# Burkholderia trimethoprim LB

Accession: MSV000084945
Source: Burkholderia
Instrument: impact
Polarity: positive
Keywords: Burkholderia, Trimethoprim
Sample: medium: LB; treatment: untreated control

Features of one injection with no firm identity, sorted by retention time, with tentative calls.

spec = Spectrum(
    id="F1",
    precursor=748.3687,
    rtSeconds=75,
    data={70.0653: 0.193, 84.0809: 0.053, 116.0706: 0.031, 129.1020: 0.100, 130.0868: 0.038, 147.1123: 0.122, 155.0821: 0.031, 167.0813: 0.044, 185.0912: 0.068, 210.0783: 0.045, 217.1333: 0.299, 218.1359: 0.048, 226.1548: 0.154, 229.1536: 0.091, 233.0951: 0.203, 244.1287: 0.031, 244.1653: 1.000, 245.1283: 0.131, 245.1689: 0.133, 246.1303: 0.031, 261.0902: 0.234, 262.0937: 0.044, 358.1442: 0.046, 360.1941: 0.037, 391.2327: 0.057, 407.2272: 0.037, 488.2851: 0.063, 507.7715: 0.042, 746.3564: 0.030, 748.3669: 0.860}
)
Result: [M+H]+ of C35H53N7O9S; probably CSCCC(NC(=O)C(N)CCC(=O)O)C(=O)N1CCCC1C(=O)NC(Cc1ccccc1)C(=O)N1CCCC1C(=O)NC(CCCCN)C(=O)O or a near isomer.
Annotated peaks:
  m/z 70.0653 C4H8N+
  m/z 84.0809 C5H10N+
  m/z 129.1020 C6H13N2O+
  m/z 147.1123 C6H15N2O2+
  m/z 167.0813 C8H11N2O2+
  m/z 217.1333 C13H17N2O+
  m/z 226.1548 C11H20N3O2+
  m/z 244.1653 C11H22N3O3+
  m/z 245.1283 C14H17N2O2+
  m/z 748.3669 C35H54N7O9S+ precursor
Structure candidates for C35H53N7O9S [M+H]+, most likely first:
  CSCCC(NC(=O)C(N)CCC(=O)O)C(=O)N1CCCC1C(=O)NC(Cc1ccccc1)C(=O)N1CCCC1C(=O)NC(CCCCN)C(=O)O, p=0.76
  not listed, p=0.24

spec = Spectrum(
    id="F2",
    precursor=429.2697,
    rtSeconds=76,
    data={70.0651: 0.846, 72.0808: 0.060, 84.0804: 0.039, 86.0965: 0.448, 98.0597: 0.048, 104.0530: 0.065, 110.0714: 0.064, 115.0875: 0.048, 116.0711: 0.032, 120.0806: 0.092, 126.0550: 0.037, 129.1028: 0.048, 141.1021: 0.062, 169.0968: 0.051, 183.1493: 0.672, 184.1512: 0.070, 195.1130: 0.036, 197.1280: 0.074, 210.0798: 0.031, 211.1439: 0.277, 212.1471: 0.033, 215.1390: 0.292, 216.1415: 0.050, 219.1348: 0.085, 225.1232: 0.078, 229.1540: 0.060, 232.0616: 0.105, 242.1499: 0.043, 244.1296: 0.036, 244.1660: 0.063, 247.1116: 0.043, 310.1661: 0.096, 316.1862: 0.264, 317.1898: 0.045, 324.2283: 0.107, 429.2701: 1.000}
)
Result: C20H37N4O6+; most likely C20H36N4O6 as [M+H]+. No structure assigned. This scan alone may not settle the call.
Annotated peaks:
  m/z 70.0651 C4H8N+
  m/z 72.0808 C4H10N+
  m/z 84.0804 C5H10N+
  m/z 86.0965 C5H12N+
  m/z 98.0597 C5H8NO+
  m/z 110.0714 C5H8N3+
  m/z 115.0875 C5H11N2O+
  m/z 120.0806 C8H10N+
  m/z 126.0550 C6H8NO2+
  m/z 129.1028 C6H13N2O+
  m/z 141.1021 C7H13N2O+
  m/z 169.0968 C8H13N2O2+
  m/z 195.1130 C10H15N2O2+
  m/z 197.1280 C10H17N2O2+
  m/z 211.1439 C11H19N2O2+
  m/z 215.1390 C10H19N2O3+
  m/z 219.1348 C9H19N2O4+
  m/z 225.1232 C11H17N2O3+
  m/z 229.1540 C11H21N2O3+
  m/z 232.0616 C12H10NO4+
  m/z 242.1499 C11H20N3O3+
  m/z 244.1296 C10H18N3O4+
  m/z 244.1660 C11H22N3O3+
  m/z 310.1661 C16H24NO5+
  m/z 316.1862 C14H26N3O5+
  m/z 324.2283 C17H30N3O3+
  m/z 429.2701 C20H37N4O6+ precursor

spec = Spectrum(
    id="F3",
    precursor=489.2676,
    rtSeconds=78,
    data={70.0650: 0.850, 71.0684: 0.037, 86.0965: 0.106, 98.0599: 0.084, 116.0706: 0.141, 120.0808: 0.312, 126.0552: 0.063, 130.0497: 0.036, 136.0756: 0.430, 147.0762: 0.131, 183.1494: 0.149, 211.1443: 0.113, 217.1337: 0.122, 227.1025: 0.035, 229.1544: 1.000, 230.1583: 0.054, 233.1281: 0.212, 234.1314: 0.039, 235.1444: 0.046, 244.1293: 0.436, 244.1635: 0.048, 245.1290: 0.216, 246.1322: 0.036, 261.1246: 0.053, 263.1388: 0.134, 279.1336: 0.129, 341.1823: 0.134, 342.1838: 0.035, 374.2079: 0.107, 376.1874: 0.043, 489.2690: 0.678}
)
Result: Tentatively CC(C)CC(N)C(=O)N1CCCC1C(=O)NC(Cc1ccc(O)cc1)C(=O)N1CCCC1C(=O)O or a related isomer (C25H36N4O6, [M+H]+).
Annotated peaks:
  m/z 70.0650 C4H8N+
  m/z 86.0965 C5H12N+
  m/z 98.0599 C5H8NO+
  m/z 116.0706 C5H10NO2+
  m/z 120.0808 C8H10N+
  m/z 126.0552 C6H8NO2+
  m/z 136.0756 C8H10NO+
  m/z 147.0762 C5H11N2O3+
  m/z 211.1443 C11H19N2O2+
  m/z 217.1337 C13H17N2O+
  m/z 229.1544 C11H21N2O3+
  m/z 233.1281 C13H17N2O2+
  m/z 235.1444 C13H19N2O2+
  m/z 244.1293 C10H18N3O4+
  m/z 245.1290 C14H17N2O2+
  m/z 261.1246 C14H17N2O3+
  m/z 263.1388 C14H19N2O3+
  m/z 279.1336 C14H19N2O4+
  m/z 341.1823 C15H25N4O5+
  m/z 374.2079 C20H28N3O4+
  m/z 376.1874 C19H26N3O5+
  m/z 489.2690 C25H37N4O6+ precursor
Structure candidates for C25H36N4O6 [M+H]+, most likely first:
  CC(C)CC(N)C(=O)N1CCCC1C(=O)NC(Cc1ccc(O)cc1)C(=O)N1CCCC1C(=O)O, p=0.11
  not listed, p=0.89

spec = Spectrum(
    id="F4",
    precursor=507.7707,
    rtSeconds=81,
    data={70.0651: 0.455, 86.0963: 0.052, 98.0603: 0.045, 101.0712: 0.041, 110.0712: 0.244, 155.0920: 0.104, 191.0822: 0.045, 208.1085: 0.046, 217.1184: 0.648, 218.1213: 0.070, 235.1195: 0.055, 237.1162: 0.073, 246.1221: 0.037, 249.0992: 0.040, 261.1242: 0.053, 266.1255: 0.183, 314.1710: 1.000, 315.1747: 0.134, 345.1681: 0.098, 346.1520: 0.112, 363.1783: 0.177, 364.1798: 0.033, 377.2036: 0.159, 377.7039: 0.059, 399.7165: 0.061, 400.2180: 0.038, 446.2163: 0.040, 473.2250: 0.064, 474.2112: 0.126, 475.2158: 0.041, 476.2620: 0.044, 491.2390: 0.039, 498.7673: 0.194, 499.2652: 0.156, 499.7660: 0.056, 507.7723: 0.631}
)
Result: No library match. No confident formula. Low-mass fragments fit 155.0920 C6H11N4O+, 110.0712 C5H8N3+, 86.0963 C5H12N+, 70.0651 C4H8N+. Often a marker: 110.0712 (histidine immonium), 70.0651 (proline immonium); isomers are possible.

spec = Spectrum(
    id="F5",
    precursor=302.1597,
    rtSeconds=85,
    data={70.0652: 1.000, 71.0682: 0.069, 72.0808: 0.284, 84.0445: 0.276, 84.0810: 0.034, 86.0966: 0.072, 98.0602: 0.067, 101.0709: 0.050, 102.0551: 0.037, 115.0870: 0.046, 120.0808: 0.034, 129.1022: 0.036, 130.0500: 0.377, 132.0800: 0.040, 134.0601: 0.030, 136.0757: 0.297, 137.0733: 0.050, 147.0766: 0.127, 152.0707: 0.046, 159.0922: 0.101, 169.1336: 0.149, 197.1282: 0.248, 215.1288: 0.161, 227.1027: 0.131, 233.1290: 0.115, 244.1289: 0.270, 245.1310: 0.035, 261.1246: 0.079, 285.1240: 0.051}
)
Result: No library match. No confident formula. Low-mass fragments fit 130.0500 C5H8NO3+, 98.0602 C5H8NO+, 86.0966 C5H12N+, 84.0445 C4H6NO+, 72.0808 C4H10N+, 70.0652 C4H8N+. Often a marker: 84.0445 (glutamate or glutamine fragment), 70.0652 (proline immonium); isomers are possible.

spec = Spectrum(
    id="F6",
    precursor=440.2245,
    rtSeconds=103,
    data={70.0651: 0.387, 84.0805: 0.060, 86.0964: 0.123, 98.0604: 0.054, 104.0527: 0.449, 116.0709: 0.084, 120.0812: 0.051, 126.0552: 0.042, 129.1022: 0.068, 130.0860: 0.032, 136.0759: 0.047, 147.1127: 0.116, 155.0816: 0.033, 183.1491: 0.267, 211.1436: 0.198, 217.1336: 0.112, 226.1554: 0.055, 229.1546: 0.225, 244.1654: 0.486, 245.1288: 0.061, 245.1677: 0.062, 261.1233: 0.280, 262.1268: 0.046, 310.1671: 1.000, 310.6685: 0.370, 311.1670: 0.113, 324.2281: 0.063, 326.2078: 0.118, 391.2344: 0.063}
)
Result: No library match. No confident formula. Low-mass fragments fit 147.1127 C6H15N2O2+, 120.0812 C8H10N+, 116.0709 C5H10NO2+, 98.0604 C5H8NO+, 86.0964 C5H12N+, 84.0805 C5H10N+, 70.0651 C4H8N+. Often a marker: 70.0651 (proline immonium); isomers are possible.

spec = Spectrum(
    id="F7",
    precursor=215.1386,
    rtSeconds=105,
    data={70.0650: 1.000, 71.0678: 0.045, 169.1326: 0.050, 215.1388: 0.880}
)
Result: C10H19N2O3+; most likely C10H18N2O3 as [M+H]+. No structure assigned. Likely class: Carboxylic acids and derivatives.
Annotated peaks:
  m/z 70.0650 C4H8N+
  m/z 215.1388 C10H19N2O3+ precursor
Structure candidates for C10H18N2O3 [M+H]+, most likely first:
  H-Pro-Val-OH, CC(C)C(NC(=O)C1CCCN1)C(=O)O, p=0.41
  not listed, p=0.59

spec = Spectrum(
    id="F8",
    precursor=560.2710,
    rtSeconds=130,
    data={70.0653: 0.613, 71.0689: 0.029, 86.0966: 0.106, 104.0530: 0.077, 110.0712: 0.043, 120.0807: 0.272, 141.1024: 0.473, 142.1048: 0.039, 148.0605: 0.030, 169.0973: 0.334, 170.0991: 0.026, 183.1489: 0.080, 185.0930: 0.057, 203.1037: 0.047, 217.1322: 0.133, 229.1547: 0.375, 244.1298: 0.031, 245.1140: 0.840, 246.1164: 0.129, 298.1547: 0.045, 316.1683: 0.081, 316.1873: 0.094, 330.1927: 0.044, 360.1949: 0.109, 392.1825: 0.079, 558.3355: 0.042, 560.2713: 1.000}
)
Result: [M+H]+ of C27H37N5O8; probably CC(N)C(=O)N1CCCC1C(=O)NC(Cc1ccccc1)C(=O)N1CCCC1C(=O)NC(CCC(=O)O)C(=O)O or a near isomer.
Annotated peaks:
  m/z 70.0653 C4H8N+
  m/z 86.0966 C5H12N+
  m/z 110.0712 C5H8N3+
  m/z 120.0807 C8H10N+
  m/z 141.1024 C7H13N2O+
  m/z 169.0973 C8H13N2O2+
  m/z 185.0930 C8H13N2O3+
  m/z 203.1037 C8H15N2O4+
  m/z 217.1322 C11H15N5+•
  m/z 229.1547 C11H21N2O3+
  m/z 245.1140 C10H17N2O5+
  m/z 298.1547 C17H20N3O2+
  m/z 316.1873 C14H26N3O5+
  m/z 360.1949 C24H26NO2+
  m/z 392.1825 C19H26N3O6+
  m/z 560.2713 C27H38N5O8+ precursor
Structure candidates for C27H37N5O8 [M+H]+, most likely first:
  CC(N)C(=O)N1CCCC1C(=O)NC(Cc1ccccc1)C(=O)N1CCCC1C(=O)NC(CCC(=O)O)C(=O)O, p=0.73
  not listed, p=0.27
